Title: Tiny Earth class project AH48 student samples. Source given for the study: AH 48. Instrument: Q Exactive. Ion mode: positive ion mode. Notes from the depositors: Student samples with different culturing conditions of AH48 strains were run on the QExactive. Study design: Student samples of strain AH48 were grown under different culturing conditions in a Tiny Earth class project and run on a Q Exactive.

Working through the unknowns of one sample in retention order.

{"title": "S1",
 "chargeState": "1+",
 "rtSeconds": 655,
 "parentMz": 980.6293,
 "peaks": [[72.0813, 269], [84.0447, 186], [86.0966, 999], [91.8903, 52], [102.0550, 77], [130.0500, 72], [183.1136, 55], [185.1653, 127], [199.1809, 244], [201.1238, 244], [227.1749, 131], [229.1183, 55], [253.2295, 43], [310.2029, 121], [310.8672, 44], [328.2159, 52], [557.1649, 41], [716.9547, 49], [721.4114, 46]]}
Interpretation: Tentatively CC(C)CCCCCCC1CC(=O)NC(CCC(=O)O)C(=O)NC(CC(C)C)C(=O)NC(CC(C)C)C(=O)NC(C(C)C)C(=O)NC(CC(=O)O)C(=O)NC(CC(C)C)C(=O)NC(C(C)C)C(=O)O1 or a related isomer (C49H85N7O13, [M+H]+). Likely class: Peptidomimetics.
Fragment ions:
- 229.1183 C10H17N2O4+
- 227.1749 C12H23N2O2+
- 201.1238 C9H17N2O3+
- 199.1809 C11H23N2O+
- 185.1653 C10H21N2O+
- 183.1136 C9H15N2O2+
- 130.0500 C5H8NO3+
- 102.0550 C4H8NO2+
- 86.0966 C5H12N+
- 84.0447 C4H6NO+
- 72.0813 C4H10N+
Chance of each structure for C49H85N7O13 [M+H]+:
- CC(C)CCCCCCC1CC(=O)NC(CCC(=O)O)C(=O)NC(CC(C)C)C(=O)NC(CC(C)C)C(=O)NC(C(C)C)C(=O)NC(CC(=O)O)C(=O)NC(CC(C)C)C(=O)NC(C(C)C)C(=O)O1 0.24
- CCCCCCCCCC1CC(=O)NC(CCC(=O)O)C(=O)NC(CC(C)C)C(=O)NC(CC(C)C)C(=O)NC(C(C)C)C(=O)NC(CC(=O)O)C(=O)NC(CC(C)C)C(=O)NC(C(C)C)C(=O)O1 (in silico) 0.03
- something else 0.73

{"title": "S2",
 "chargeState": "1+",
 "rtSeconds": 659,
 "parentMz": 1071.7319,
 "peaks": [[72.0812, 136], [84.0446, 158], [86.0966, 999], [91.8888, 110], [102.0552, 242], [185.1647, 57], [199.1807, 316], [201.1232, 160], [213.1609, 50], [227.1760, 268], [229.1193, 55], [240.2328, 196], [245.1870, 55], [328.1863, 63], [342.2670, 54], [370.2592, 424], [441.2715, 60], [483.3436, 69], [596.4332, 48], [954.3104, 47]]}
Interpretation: Tentatively CCC(C)CCCCCCCCC(O)CC(=O)NC(CCC(=O)O)C(=O)NC(CC(C)C)C(=O)NC(CC(C)C)C(=O)NC(C(=O)NC(CC(=O)O)C(=O)NC(CC(C)C)C(=O)NC(CC(C)C)C(=O)O)C(C)C or a related isomer (C53H95N7O14, [M+NH4]+). Likely class: Carboxylic acids and derivatives.
Fragment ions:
- 328.1863 C15H26N3O5+
- 245.1870 C12H25N2O3+
- 240.2328 C15H30NO+
- 227.1760 C12H23N2O2+
- 213.1609 C11H21N2O2+
- 201.1232 C9H17N2O3+
- 199.1807 C11H23N2O+
- 185.1647 C10H21N2O+
- 102.0552 C4H8NO2+
- 86.0966 C5H12N+
- 84.0446 C4H6NO+
- 72.0812 C4H10N+
Chance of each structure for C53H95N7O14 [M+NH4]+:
- CCC(C)CCCCCCCCC(O)CC(=O)NC(CCC(=O)O)C(=O)NC(CC(C)C)C(=O)NC(CC(C)C)C(=O)NC(C(=O)NC(CC(=O)O)C(=O)NC(CC(C)C)C(=O)NC(CC(C)C)C(=O)O)C(C)C 0.27
- CC(C)CCCCCCCCCC(O)CC(=O)NC(CCC(=O)O)C(=O)NC(CC(C)C)C(=O)NC(CC(C)C)C(=O)NC(C(=O)NC(CC(=O)O)C(=O)NC(CC(C)C)C(=O)NC(CC(C)C)C(=O)O)C(C)C 0.19
- Gageostatin B, CCC(C)CC(C)CCCCCC(O)CC(=O)NC(CCC(=O)O)C(=O)NC(CC(C)C)C(=O)NC(CC(C)C)C(=O)NC(C(=O)NC(CC(=O)O)C(=O)NC(CC(C)C)C(=O)NC(CC(C)C)C(=O)O)C(C)C 0.10
- CCCCCCCCCCCCC(O)CC(=O)NC(CCC(=O)O)C(=O)NC(CC(C)C)C(=O)NC(CC(C)C)C(=O)NC(C(=O)NC(CC(=O)O)C(=O)NC(CC(C)C)C(=O)NC(CC(C)C)C(=O)O)C(C)C (in silico) 0.03
- something else 0.41

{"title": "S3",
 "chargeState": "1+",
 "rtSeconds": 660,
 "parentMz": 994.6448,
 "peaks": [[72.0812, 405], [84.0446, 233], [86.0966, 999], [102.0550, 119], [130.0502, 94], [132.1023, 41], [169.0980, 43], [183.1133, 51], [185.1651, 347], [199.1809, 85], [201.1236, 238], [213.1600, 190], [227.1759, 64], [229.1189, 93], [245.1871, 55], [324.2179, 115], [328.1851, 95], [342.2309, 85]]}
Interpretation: Tentatively CC(C)CCCCCCCC1CC(=O)NC(CCC(=O)O)C(=O)NC(CC(C)C)C(=O)NC(CC(C)C)C(=O)NC(C(C)C)C(=O)NC(CC(=O)O)C(=O)NC(CC(C)C)C(=O)NC(C(C)C)C(=O)O1 or a related isomer (C50H87N7O13, [M+H]+). Likely class: Peptidomimetics.
Fragment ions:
- 245.1871 C12H25N2O3+
- 227.1759 C12H23N2O2+
- 213.1600 C11H21N2O2+
- 201.1236 C9H17N2O3+
- 199.1809 C11H23N2O+
- 185.1651 C10H21N2O+
- 183.1133 C9H15N2O2+
- 169.0980 C8H13N2O2+
- 132.1023 C6H14NO2+
- 130.0502 C5H8NO3+
- 102.0550 C4H8NO2+
- 86.0966 C5H12N+
- 84.0446 C4H6NO+
- 72.0812 C4H10N+
Chance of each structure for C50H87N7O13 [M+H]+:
- CC(C)CCCCCCCC1CC(=O)NC(CCC(=O)O)C(=O)NC(CC(C)C)C(=O)NC(CC(C)C)C(=O)NC(C(C)C)C(=O)NC(CC(=O)O)C(=O)NC(CC(C)C)C(=O)NC(C(C)C)C(=O)O1 0.26
- CCC(C)CCCCCCC1CC(=O)NC(CCC(=O)O)C(=O)NC(CC(C)C)C(=O)NC(CC(C)C)C(=O)NC(C(C)C)C(=O)NC(CC(=O)O)C(=O)NC(CC(C)C)C(=O)NC(C(C)C)C(=O)O1 0.04
- something else 0.70

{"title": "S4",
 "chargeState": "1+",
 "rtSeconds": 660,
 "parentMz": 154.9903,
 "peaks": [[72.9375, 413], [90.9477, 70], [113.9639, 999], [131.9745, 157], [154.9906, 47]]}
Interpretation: Likely inorganic or metal-containing ion.

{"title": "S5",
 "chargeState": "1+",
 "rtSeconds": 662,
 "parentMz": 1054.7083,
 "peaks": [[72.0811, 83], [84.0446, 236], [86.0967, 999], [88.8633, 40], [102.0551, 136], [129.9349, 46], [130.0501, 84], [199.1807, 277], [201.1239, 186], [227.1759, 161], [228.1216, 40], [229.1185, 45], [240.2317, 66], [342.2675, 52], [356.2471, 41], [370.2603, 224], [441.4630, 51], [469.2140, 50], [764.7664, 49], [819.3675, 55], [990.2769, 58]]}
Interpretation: Ion formula probably C53H96N7O14+. This ion alone may not settle the call.
Fragment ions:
- 441.4630 C25H57N6+
- 240.2317 C15H30NO+
- 229.1185 C10H17N2O4+
- 228.1216 C7H14N7O2+
- 227.1759 C12H23N2O2+
- 201.1239 C9H17N2O3+
- 199.1807 C11H23N2O+
- 130.0501 C5H8NO3+
- 102.0551 C4H8NO2+
- 86.0967 C5H12N+
- 84.0446 C4H6NO+
- 72.0811 C4H10N+

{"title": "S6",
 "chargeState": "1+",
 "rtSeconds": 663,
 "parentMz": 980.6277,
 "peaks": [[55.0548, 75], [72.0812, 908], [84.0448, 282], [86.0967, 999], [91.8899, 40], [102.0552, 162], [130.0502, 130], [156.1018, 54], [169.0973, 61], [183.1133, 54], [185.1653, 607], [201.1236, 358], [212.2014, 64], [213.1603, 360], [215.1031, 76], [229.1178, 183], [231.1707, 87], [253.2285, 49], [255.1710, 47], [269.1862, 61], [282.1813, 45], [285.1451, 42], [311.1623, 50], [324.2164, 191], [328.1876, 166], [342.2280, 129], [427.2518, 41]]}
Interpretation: Tentatively CC(C)CCCCCCC1CC(=O)NC(CCC(=O)O)C(=O)NC(CC(C)C)C(=O)NC(CC(C)C)C(=O)NC(C(C)C)C(=O)NC(CC(=O)O)C(=O)NC(CC(C)C)C(=O)NC(C(C)C)C(=O)O1 or a related isomer (C49H85N7O13, [M+H]+). Likely class: Peptidomimetics.
Fragment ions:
- 311.1623 C16H19N6O+
- 282.1813 C14H24N3O3+
- 269.1862 C14H25N2O3+
- 255.1710 C13H23N2O3+
- 253.2285 C15H29N2O+
- 231.1707 C11H23N2O3+
- 229.1178 C10H17N2O4+
- 215.1031 C9H15N2O4+
- 213.1603 C11H21N2O2+
- 212.2014 C13H26NO+
- 201.1236 C9H17N2O3+
- 185.1653 C10H21N2O+
- 183.1133 C9H15N2O2+
- 169.0973 C8H13N2O2+
- 156.1018 C8H14NO2+
- 130.0502 C5H8NO3+
- 102.0552 C4H8NO2+
- 86.0967 C5H12N+
- 84.0448 C4H6NO+
- 72.0812 C4H10N+
- 55.0548 C4H7+
Chance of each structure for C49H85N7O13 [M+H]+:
- CC(C)CCCCCCC1CC(=O)NC(CCC(=O)O)C(=O)NC(CC(C)C)C(=O)NC(CC(C)C)C(=O)NC(C(C)C)C(=O)NC(CC(=O)O)C(=O)NC(CC(C)C)C(=O)NC(C(C)C)C(=O)O1 0.24
- CCCCCCCCCC1CC(=O)NC(CCC(=O)O)C(=O)NC(CC(C)C)C(=O)NC(CC(C)C)C(=O)NC(C(C)C)C(=O)NC(CC(=O)O)C(=O)NC(CC(C)C)C(=O)NC(C(C)C)C(=O)O1 (in silico) 0.03
- something else 0.73

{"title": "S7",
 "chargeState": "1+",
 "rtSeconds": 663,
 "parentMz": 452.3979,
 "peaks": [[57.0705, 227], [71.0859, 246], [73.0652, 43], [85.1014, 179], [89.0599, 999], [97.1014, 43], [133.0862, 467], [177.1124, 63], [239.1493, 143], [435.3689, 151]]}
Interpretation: Ion C24H54NO6+, likely [M+NH4]+ of C24H50O6; structure open. Likely class: Organooxygen compounds. This scan alone may not settle the call.
Fragment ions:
- 435.3689 C24H51O6+ loss of NH3
- 239.1493 C10H23O6+
- 97.1014 C7H13+
- 85.1014 C6H13+
- 73.0652 C4H9O+
- 71.0859 C5H11+
- 57.0705 C4H9+
Chance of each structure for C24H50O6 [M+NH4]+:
- CCCCCCCCCCCCCCOCCOCCOCCOCCOCCO 0.49
- something else 0.51

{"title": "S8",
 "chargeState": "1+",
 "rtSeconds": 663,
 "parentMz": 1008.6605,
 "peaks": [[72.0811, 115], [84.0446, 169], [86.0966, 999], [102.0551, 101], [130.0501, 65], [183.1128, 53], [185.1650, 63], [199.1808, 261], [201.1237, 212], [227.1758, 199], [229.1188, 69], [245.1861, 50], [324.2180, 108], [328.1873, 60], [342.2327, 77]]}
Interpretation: Ion C51H90N7O13+, likely [M+H]+ of C51H89N7O13; structure open. Likely class: Peptidomimetics.
Fragment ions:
- 245.1861 C12H25N2O3+
- 229.1188 C10H17N2O4+
- 227.1758 C12H23N2O2+
- 201.1237 C9H17N2O3+
- 199.1808 C11H23N2O+
- 185.1650 C10H21N2O+
- 183.1128 C9H15N2O2+
- 130.0501 C5H8NO3+
- 102.0551 C4H8NO2+
- 86.0966 C5H12N+
- 84.0446 C4H6NO+
- 72.0811 C4H10N+
Chance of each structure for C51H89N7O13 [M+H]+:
- Surfactin A, CC(C)CCCCCCCC1CC(=O)NC(CCC(=O)O)C(=O)NC(CC(C)C)C(=O)NC(CC(C)C)C(=O)NC(C(C)C)C(=O)NC(CC(=O)O)C(=O)NC(CC(C)C)C(=O)NC(CC(C)C)C(=O)O1 0.30
- CCC(C)CCCCCCC1CC(=O)NC(CCC(=O)O)C(=O)NC(CC(C)C)C(=O)NC(CC(C)C)C(=O)NC(C(C)C)C(=O)NC(CC(=O)O)C(=O)NC(CC(C)C)C(=O)NC(C(C)CC)C(=O)O1 0.16
- CCC(C)CCCCCCC1CC(=O)NC(CCC(=O)O)C(=O)NC(CC(C)C)C(=O)NC(CC(C)C)C(=O)NC(C(C)C)C(=O)NC(CC(=O)O)C(=O)NC(CC(C)C)C(=O)NC(CC(C)C)C(=O)O1 0.16
- CCC(C)C1NC(=O)C(CC(C)C)NC(=O)C(CC(=O)O)NC(=O)C(C(C)C)NC(=O)C(CC(C)C)NC(=O)C(CC(C)C)NC(=O)C(CCC(=O)O)NC(=O)CC(CCCCCCCC(C)C)OC1=O 0.13
- something else 0.25

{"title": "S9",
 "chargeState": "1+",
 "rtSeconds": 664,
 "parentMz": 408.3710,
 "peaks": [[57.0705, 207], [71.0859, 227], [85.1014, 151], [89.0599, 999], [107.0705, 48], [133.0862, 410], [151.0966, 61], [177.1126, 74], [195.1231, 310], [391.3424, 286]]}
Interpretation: Tentatively 2-[2-[2-(2-tetradecoxyethoxy)ethoxy]ethoxy]ethanol, CCCCCCCCCCCCCCOCCOCCOCCOCCO or a related isomer (C22H46O5, [M+NH4]+). Likely class: Organooxygen compounds.
Fragment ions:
- 391.3424 C22H47O5+ loss of NH3
- 195.1231 C8H19O5+
- 151.0966 C6H15O4+
- 107.0705 C4H11O3+
- 85.1014 C6H13+
- 71.0859 C5H11+
- 57.0705 C4H9+
Chance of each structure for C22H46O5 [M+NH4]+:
- 2-[2-[2-(2-tetradecoxyethoxy)ethoxy]ethoxy]ethanol, CCCCCCCCCCCCCCOCCOCCOCCOCCO 0.69
- something else 0.31

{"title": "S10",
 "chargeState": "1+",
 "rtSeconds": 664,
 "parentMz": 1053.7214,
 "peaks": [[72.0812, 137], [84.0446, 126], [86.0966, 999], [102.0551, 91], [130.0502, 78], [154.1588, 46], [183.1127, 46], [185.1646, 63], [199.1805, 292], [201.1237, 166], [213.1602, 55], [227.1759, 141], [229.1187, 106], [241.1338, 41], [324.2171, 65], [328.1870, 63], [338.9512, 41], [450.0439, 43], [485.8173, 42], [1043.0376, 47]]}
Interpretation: Tentatively COC(=O)CC1NC(=O)C(C(C)C)NC(=O)C(CC(C)C)NC(=O)C(CC(C)C)NC(=O)C(CCC(=O)O)NC(=O)CC(CCCCCCCCC(C)C)OC(=O)C(CC(C)C)NC(=O)C(CC(C)C)NC1=O or a related isomer (C53H93N7O13, [M+NH4]+). Likely class: Peptidomimetics.
Fragment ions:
- 328.1870 C15H26N3O5+
- 324.2171 C18H30NO4+
- 241.1338 C15H17N2O+
- 229.1187 C10H17N2O4+
- 227.1759 C12H23N2O2+
- 213.1602 C11H21N2O2+
- 201.1237 C9H17N2O3+
- 199.1805 C11H23N2O+
- 185.1646 C10H21N2O+
- 183.1127 C9H15N2O2+
- 154.1588 C10H20N+
- 130.0502 C5H8NO3+
- 102.0551 C4H8NO2+
- 86.0966 C5H12N+
- 84.0446 C4H6NO+
- 72.0812 C4H10N+

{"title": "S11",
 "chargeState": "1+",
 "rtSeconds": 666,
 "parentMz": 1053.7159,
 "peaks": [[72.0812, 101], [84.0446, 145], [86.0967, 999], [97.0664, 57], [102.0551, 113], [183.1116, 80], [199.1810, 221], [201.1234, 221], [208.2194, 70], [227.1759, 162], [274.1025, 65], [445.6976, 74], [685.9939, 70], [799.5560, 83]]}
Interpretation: Tentatively CCCCCCCCCCCCC1CC(=O)NC(CCC(=O)O)C(=O)NC(CC(C)C)C(=O)NC(CC(C)C)C(=O)NC(C(C)C)C(=O)NC(CC(=O)O)C(=O)NC(CC(C)C)C(=O)NC(CC(C)C)C(=O)O1 or a related isomer (C53H93N7O13, [M+NH4]+). Likely class: Peptidomimetics. This scan alone may not settle the call.
Fragment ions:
- 227.1759 C12H23N2O2+
- 201.1234 C9H17N2O3+
- 199.1810 C11H23N2O+
- 102.0551 C4H8NO2+
- 86.0967 C5H12N+
- 84.0446 C4H6NO+
- 72.0812 C4H10N+
Chance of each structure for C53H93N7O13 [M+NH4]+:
- CCCCCCCCCCCCC1CC(=O)NC(CCC(=O)O)C(=O)NC(CC(C)C)C(=O)NC(CC(C)C)C(=O)NC(C(C)C)C(=O)NC(CC(=O)O)C(=O)NC(CC(C)C)C(=O)NC(CC(C)C)C(=O)O1 0.05
- Surfactin C, CC(C)CCCCCCCCCC1CC(O)=NC(CCC(=O)O)C(O)=NC(CC(C)C)C(O)=NC(CC(C)C)C(O)=NC(C(C)C)C(O)=NC(CC(=O)O)C(O)=NC(CC(C)C)C(O)=NC(CC(C)C)C(=O)O1 0.05
- something else 0.90

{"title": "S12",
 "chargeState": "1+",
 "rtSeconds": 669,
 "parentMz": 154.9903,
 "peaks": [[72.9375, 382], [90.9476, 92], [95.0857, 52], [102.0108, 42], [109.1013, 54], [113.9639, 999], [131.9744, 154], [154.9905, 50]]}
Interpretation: Likely inorganic or metal-containing ion.

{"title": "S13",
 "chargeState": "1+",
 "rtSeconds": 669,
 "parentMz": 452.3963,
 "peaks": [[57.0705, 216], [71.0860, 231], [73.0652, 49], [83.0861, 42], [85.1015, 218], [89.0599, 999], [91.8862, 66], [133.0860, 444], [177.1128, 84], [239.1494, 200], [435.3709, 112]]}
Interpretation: Tentatively CCCCCCCCCCCCCCOCCOCCOCCOCCOCCO or a related isomer (C24H50O6, [M+NH4]+). Likely class: Organooxygen compounds.
Fragment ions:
- 239.1494 C10H23O6+
- 85.1015 C6H13+
- 83.0861 C6H11+
- 73.0652 C4H9O+
- 71.0860 C5H11+
- 57.0705 C4H9+
Chance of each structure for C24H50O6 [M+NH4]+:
- CCCCCCCCCCCCCCOCCOCCOCCOCCOCCO 0.54
- something else 0.46

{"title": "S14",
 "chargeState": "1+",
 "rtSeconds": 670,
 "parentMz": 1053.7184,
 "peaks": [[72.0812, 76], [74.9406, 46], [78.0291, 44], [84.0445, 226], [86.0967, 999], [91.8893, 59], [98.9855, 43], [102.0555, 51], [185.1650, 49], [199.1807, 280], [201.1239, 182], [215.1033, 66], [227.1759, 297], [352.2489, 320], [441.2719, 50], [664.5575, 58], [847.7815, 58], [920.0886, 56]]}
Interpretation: Tentatively CCCCCCCCCCCCC1CC(=O)NC(CCC(=O)O)C(=O)NC(CC(C)C)C(=O)NC(CC(C)C)C(=O)NC(C(C)C)C(=O)NC(CC(=O)O)C(=O)NC(CC(C)C)C(=O)NC(CC(C)C)C(=O)O1 or a related isomer (C53H93N7O13, [M+NH4]+). Likely class: Peptidomimetics.
Fragment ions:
- 664.5575 C34H74N5O7+
- 227.1759 C12H23N2O2+
- 215.1033 C9H15N2O4+
- 201.1239 C9H17N2O3+
- 199.1807 C11H23N2O+
- 185.1650 C10H21N2O+
- 102.0555 C4H8NO2+
- 86.0967 C5H12N+
- 84.0445 C4H6NO+
- 72.0812 C4H10N+
Chance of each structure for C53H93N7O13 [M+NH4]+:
- CCCCCCCCCCCCC1CC(=O)NC(CCC(=O)O)C(=O)NC(CC(C)C)C(=O)NC(CC(C)C)C(=O)NC(C(C)C)C(=O)NC(CC(=O)O)C(=O)NC(CC(C)C)C(=O)NC(CC(C)C)C(=O)O1 0.06
- Surfactin C, CC(C)CCCCCCCCCC1CC(O)=NC(CCC(=O)O)C(O)=NC(CC(C)C)C(O)=NC(CC(C)C)C(O)=NC(C(C)C)C(O)=NC(CC(=O)O)C(O)=NC(CC(C)C)C(O)=NC(CC(C)C)C(=O)O1 0.06
- something else 0.88

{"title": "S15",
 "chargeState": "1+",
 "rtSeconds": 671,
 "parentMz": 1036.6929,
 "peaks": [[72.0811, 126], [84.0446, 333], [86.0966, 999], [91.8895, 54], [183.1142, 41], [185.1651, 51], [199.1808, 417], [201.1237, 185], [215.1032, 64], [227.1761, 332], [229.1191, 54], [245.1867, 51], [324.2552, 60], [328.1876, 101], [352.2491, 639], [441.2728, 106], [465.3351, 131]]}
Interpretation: Ion C53H94N7O13+, likely [M+H]+ of C53H93N7O13; structure open. Likely class: Peptidomimetics.
Fragment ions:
- 324.2552 C19H34NO3+
- 245.1867 C12H25N2O3+
- 227.1761 C12H23N2O2+
- 215.1032 C9H15N2O4+
- 201.1237 C9H17N2O3+
- 199.1808 C11H23N2O+
- 185.1651 C10H21N2O+
- 86.0966 C5H12N+
- 84.0446 C4H6NO+
- 72.0811 C4H10N+
Chance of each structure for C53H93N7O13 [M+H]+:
- CCCCCCCCCCCCC1CC(=O)NC(CCC(=O)O)C(=O)NC(CC(C)C)C(=O)NC(CC(C)C)C(=O)NC(C(C)C)C(=O)NC(CC(=O)O)C(=O)NC(CC(C)C)C(=O)NC(CC(C)C)C(=O)O1 0.07
- Surfactin C, CC(C)CCCCCCCCCC1CC(O)=NC(CCC(=O)O)C(O)=NC(CC(C)C)C(O)=NC(CC(C)C)C(O)=NC(C(C)C)C(O)=NC(CC(=O)O)C(O)=NC(CC(C)C)C(O)=NC(CC(C)C)C(=O)O1 0.06
- CC(C)CCCCCCCCCCC1OC(=O)C(CC(C)C)NC(=O)C(CC(C)C)NC(=O)C(CC(=O)O)NC(=O)C(C(C)C)NC(=O)C(CC(C)C)NC(=O)C(CC(C)C)NC(=O)C(CCC(=O)O)NC1=O 0.04
- something else 0.83

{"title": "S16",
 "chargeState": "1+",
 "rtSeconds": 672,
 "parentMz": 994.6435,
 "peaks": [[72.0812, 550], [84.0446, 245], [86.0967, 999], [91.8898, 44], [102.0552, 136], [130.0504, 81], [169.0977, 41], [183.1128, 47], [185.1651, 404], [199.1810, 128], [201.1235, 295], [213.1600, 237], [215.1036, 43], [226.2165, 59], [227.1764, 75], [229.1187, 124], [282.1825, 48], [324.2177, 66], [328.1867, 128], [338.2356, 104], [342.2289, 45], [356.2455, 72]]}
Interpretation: Tentatively CC(C)CCCCCCCC1CC(=O)NC(CCC(=O)O)C(=O)NC(CC(C)C)C(=O)NC(CC(C)C)C(=O)NC(C(C)C)C(=O)NC(CC(=O)O)C(=O)NC(CC(C)C)C(=O)NC(C(C)C)C(=O)O1 or a related isomer (C50H87N7O13, [M+H]+). Likely class: Peptidomimetics.
Fragment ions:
- 356.2455 C20H30N5O+
- 328.1867 C15H26N3O5+
- 282.1825 C14H24N3O3+
- 229.1187 C10H17N2O4+
- 227.1764 C12H23N2O2+
- 226.2165 C14H28NO+
- 213.1600 C11H21N2O2+
- 201.1235 C9H17N2O3+
- 199.1810 C11H23N2O+
- 185.1651 C10H21N2O+
- 183.1128 C9H15N2O2+
- 169.0977 C8H13N2O2+
- 130.0504 C5H8NO3+
- 102.0552 C4H8NO2+
- 86.0967 C5H12N+
- 84.0446 C4H6NO+
- 72.0812 C4H10N+
Chance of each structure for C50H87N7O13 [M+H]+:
- CC(C)CCCCCCCC1CC(=O)NC(CCC(=O)O)C(=O)NC(CC(C)C)C(=O)NC(CC(C)C)C(=O)NC(C(C)C)C(=O)NC(CC(=O)O)C(=O)NC(CC(C)C)C(=O)NC(C(C)C)C(=O)O1 0.26
- CCC(C)CCCCCCC1CC(=O)NC(CCC(=O)O)C(=O)NC(CC(C)C)C(=O)NC(CC(C)C)C(=O)NC(C(C)C)C(=O)NC(CC(=O)O)C(=O)NC(CC(C)C)C(=O)NC(C(C)C)C(=O)O1 0.04
- something else 0.70
